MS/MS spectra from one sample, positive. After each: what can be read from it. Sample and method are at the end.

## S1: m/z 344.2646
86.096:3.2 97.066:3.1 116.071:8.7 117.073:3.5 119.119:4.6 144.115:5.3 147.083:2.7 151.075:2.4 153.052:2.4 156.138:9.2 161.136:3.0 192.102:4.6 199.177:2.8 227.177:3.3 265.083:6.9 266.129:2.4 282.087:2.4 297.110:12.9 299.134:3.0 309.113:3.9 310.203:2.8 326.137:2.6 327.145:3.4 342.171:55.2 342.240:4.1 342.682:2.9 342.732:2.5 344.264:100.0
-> Fragments with one fitting formula: 116.071 C5H10NO2+, 97.066 C6H9O+, 86.096 C5H12N+. RT 144 s.

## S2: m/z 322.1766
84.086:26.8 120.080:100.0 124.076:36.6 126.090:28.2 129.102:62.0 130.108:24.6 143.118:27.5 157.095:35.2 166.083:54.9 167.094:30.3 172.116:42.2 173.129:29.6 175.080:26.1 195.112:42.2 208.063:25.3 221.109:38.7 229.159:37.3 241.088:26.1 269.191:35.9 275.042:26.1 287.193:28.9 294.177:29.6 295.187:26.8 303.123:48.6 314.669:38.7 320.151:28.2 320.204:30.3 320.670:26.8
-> Formula candidates: C16H24N3O4+ (score 0.38, explains 57%). Neutral losses: CO to 294.177. RT 145 s.

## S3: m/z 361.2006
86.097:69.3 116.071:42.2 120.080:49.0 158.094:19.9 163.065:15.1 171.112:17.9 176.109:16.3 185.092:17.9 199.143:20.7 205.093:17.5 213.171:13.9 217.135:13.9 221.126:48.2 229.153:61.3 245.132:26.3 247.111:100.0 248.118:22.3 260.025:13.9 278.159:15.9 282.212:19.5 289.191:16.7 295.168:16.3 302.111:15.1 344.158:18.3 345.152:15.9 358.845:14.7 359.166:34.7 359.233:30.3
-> Fragments with one fitting formula: 120.080 C8H10N+, 116.071 C5H10NO2+, 86.097 C5H12N+. Often a marker: 120.080 (phenylalanine immonium), 86.097 (leucine or isoleucine immonium); isomers are possible. RT 144 s.

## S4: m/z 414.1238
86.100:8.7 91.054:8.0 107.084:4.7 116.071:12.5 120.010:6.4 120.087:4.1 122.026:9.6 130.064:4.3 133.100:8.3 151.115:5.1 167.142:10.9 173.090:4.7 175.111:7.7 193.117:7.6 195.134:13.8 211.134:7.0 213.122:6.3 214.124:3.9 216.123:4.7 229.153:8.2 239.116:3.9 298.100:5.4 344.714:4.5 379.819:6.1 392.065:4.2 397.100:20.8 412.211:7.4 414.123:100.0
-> Formula candidates: C13H25N3O10P+ (score 0.25, explains 82%). Fragments with one fitting formula: 116.071 C5H10NO2+, 91.054 C7H7+. Often a marker: 91.054 (benzyl or tropylium); isomers are possible. RT 145 s.

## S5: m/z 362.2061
86.098:1.9 100.077:5.7 102.056:1.7 114.055:2.1 116.071:21.4[C5H10NO2+] 120.080:39.8[C8H10N+] 121.083:4.7 201.135:6.7 202.128:2.7 203.129:1.6 204.102:1.6 221.130:2.7[C17H17+] 229.153:3.8[C11H21N2O3+] 230.116:10.2[C14H16NO2+] 233.097:1.7 247.142:62.1[C14H19N2O2+] 248.147:8.6 263.138:34.3[C14H19N2O3+ (C5H9NO lost)] 264.143:4.9 287.204:2.0 315.086:2.0 345.178:3.0[C19H25N2O4+ (NH3 lost)] 346.176:2.1 347.186:1.7 360.140:4.1 360.189:6.5 360.231:2.3 362.205:100.0[C19H28N3O4+ precursor]
-> Tentatively Val-Phe-Pro, CC(C)C(N)C(=O)NC(Cc1ccccc1)C(=O)N1CCCC1C(=O)O or a related isomer (C19H27N3O4, [M+H]+). Likely class: Carboxylic acids and derivatives. RT 149 s.

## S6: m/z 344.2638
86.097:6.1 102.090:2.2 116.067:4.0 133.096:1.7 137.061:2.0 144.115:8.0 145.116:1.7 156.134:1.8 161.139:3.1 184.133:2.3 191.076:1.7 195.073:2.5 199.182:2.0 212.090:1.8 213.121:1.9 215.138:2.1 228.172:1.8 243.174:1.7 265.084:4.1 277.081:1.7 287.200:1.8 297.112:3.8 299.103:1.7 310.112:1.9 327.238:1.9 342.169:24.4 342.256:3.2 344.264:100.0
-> Fragments with one fitting formula: 161.139 C6H17N4O+, 86.097 C5H12N+. Often a marker: 86.097 (leucine or isoleucine immonium); isomers are possible. RT 147 s.

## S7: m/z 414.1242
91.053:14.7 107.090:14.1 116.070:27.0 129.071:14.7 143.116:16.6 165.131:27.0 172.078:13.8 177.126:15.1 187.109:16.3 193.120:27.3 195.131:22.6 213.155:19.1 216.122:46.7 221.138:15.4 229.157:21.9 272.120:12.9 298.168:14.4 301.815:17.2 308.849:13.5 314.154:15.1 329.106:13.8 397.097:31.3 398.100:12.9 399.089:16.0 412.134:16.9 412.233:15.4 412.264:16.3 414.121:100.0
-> Neutral losses: NH3 to 397.097. Fragments with one fitting formula: 116.070 C5H10NO2+. RT 147 s.

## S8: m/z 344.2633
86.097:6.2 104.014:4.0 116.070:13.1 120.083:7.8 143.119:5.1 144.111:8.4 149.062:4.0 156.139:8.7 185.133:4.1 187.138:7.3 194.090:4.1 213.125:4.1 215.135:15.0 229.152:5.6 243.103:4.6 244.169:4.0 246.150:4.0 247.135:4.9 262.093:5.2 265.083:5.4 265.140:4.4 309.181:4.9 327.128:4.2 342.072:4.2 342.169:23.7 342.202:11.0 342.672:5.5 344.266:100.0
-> Fragments with one fitting formula: 156.139 C9H18NO+, 144.111 C6H14N3O+, 116.070 C5H10NO2+, 86.097 C5H12N+. Often a marker: 86.097 (leucine or isoleucine immonium); isomers are possible. RT 149 s.

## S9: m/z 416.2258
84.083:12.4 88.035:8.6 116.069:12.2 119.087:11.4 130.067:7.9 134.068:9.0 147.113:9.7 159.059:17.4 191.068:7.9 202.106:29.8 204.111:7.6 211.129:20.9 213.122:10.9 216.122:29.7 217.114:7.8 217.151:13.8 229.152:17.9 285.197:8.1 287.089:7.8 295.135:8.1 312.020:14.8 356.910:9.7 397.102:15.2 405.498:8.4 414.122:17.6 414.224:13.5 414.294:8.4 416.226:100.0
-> Tentative composition C20H34NO8+. A better scan would help confirm this. RT 150 s.

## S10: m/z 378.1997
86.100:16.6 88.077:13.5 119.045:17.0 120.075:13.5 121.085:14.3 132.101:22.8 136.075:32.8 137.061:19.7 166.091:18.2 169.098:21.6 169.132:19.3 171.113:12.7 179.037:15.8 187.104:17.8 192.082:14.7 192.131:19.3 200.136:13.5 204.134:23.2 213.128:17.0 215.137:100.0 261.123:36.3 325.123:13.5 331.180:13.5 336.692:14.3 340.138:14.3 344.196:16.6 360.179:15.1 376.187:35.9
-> Fragments with one fitting formula: 121.085 C5H13O3+, 88.077 C4H10NO+. RT 149 s.

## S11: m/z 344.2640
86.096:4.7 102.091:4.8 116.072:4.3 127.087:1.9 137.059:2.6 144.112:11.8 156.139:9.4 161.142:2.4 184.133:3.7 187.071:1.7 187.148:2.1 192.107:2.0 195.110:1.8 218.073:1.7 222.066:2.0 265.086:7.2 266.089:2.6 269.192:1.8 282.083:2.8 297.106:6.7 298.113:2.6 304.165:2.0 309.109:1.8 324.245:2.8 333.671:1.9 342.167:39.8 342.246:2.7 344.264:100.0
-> Fragments with one fitting formula: 156.139 C9H18NO+, 86.096 C5H12N+. RT 146 s.

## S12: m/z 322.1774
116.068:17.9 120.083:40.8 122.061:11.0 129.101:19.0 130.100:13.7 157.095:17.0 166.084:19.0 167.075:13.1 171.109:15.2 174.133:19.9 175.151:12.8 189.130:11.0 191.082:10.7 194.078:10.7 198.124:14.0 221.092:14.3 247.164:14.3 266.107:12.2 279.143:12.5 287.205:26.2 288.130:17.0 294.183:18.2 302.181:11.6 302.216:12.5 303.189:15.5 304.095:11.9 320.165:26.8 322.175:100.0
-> Tentative composition C16H24N3O4+. A better scan would help confirm this. RT 144 s.

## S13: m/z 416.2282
86.098:24.9[C5H12N+] 120.080:19.5[C8H10N+] 129.101:11.1 136.074:16.1[C8H10NO+] 137.043:13.7[C4H9O5+] 154.124:8.9 156.076:11.1 200.074:9.5[C5H14NO7+] 202.106:29.6[C9H16NO4+] 216.122:47.1[C10H18NO4+] 239.145:8.9[C10H23O6+] 243.107:11.7[C8H19O8+] 245.183:9.1 251.107:15.1 253.054:8.0 253.085:7.4 261.076:7.8 281.152:7.6[C19H21O2+] 289.060:9.1 289.147:9.3 300.130:10.5 312.021:15.3 370.216:7.6 382.144:10.9 397.081:13.5 414.133:8.9 414.219:17.5 416.229:100.0[C20H34NO8+ precursor]
-> Ion C20H34NO8+, likely [M+H]+ of C20H33NO8; structure open. A better scan would help confirm this. RT 150 s.

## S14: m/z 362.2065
100.075:9.6[C5H10NO+] 104.052:8.8 116.070:42.2[C5H10NO2+] 120.081:71.1[C8H10N+] 201.137:9.3[C13H17N2+] 207.092:6.8 215.137:9.3[C10H19N2O3+] 229.099:6.8[C18H13+] 229.147:14.9 230.118:18.3[C14H16NO2+] 245.111:8.7 247.142:100.0[C14H19N2O2+] 248.156:9.0 255.060:7.2 263.137:39.7[C14H19N2O3+ (C5H9NO lost)] 264.143:6.8 287.196:11.0 301.208:12.2 312.190:6.8[C15H26N3O4+ (C4H2 lost)] 323.220:10.5 342.243:8.8 345.166:7.6 355.220:9.6 360.143:9.3 360.189:33.5 360.236:9.4 360.261:8.8 362.206:97.9[C19H28N3O4+ precursor]
-> Tentative composition C19H28N3O4+. RT 148 s.
Possible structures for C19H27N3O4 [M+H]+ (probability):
  Val-Phe-Pro, CC(C)C(N)C(=O)NC(Cc1ccccc1)C(=O)N1CCCC1C(=O)O, p=21%
  Phe-Val-Pro, CC(C)C(NC(=O)C(N)Cc1ccccc1)C(=O)N1CCCC1C(=O)O, p=9%
  CCCC(N)C(=O)NC(Cc1ccccc1)C(=O)N1CCCC1C(=O)O (in silico), p=5%
  other, p=65%

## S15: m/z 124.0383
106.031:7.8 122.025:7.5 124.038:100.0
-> Ion formula C6H6NO2+; adduct and structure open. A better scan would help confirm this. RT 151 s.

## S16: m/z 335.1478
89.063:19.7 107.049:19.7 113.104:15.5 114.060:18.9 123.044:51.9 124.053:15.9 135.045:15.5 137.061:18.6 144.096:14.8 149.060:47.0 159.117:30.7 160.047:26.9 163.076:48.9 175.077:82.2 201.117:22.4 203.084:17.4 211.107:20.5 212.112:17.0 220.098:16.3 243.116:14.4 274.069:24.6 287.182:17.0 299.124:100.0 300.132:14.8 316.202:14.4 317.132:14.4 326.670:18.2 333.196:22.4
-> Tentative composition C18H23O6+. RT 143 s.

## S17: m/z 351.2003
86.096:21.4[C5H12N+] 120.084:15.0 123.056:44.3[C6H7N2O+] 124.057:13.5 125.063:12.5 129.101:18.0[C6H13N2O+] 136.074:16.5[C8H10NO+] 159.111:47.1[C7H15N2O2+] 162.052:11.6 171.084:13.1 173.091:13.5[C7H13N2O3+] 185.064:15.0 187.107:44.9[C8H15N2O3+] 195.137:13.1[C12H19O2+] 197.132:19.0[C15H17+] 215.146:13.1 229.155:47.4 230.158:14.1 239.176:11.9[C13H23N2O2+] 258.084:14.7 260.083:12.2 308.169:14.1 327.154:14.1 332.086:13.5 333.192:12.5[C17H25N4O3+ (H2O lost)] 349.172:13.8 349.217:15.9 351.200:100.0[C17H27N4O4+ precursor]
-> Ion C17H27N4O4+, likely [M+H]+ of C17H26N4O4; structure open. A better scan would help confirm this. RT 147 s.

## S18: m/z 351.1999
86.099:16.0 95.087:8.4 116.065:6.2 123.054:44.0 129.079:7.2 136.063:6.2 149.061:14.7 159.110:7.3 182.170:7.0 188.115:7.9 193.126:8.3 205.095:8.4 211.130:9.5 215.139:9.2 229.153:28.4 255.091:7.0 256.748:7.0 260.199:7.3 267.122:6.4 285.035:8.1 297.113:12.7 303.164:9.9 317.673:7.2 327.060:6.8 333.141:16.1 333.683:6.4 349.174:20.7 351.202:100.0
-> Tentative composition C17H27N4O4+. A better scan would help confirm this. RT 148 s.

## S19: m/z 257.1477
81.073:9.5 84.081:22.8[C5H10N+] 86.095:12.8[C5H12N+] 93.067:6.9[C2H9N2O2+] 98.060:43.6[C5H8NO+] 110.073:7.2 116.070:7.4[C5H10NO2+] 126.056:55.4[C6H8NO2+] 130.063:20.0[C9H8N+] 132.110:7.4 143.080:6.7[C6H11N2O2+] 145.103:8.2 152.847:10.0 154.119:12.3 166.092:6.7 198.049:7.9 210.988:11.0 211.143:100.0[C11H19N2O2+ (CH2O2 lost)] 212.145:17.7 213.110:6.9[C11H17O4+ (CH4N2 lost)] 215.123:8.5 225.061:6.9 226.739:8.5 239.098:7.2 239.139:14.6[C12H19N2O3+ (H2O lost)] 240.049:12.3 242.195:8.5 250.173:13.6
-> Tentative composition C12H21N2O4+. Likely class: Carboxylic acids and derivatives. RT 147 s.

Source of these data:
Organism or sample type: Mus musculus
Mass spectrometer: maXis
Preparation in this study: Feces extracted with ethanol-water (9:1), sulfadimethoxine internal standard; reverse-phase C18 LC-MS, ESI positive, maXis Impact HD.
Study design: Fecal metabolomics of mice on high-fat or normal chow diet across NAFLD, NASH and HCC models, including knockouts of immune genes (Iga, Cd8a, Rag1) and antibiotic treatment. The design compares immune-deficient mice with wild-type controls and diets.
Strain: C57Bl/6
Material: feces
Method: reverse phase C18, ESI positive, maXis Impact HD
Time: 5 months
Health: FVB, NASH driven HCC
Treatment: high-fat diet
Antibiotics: none
Extract: ethanol-water (9:1)
Dataset: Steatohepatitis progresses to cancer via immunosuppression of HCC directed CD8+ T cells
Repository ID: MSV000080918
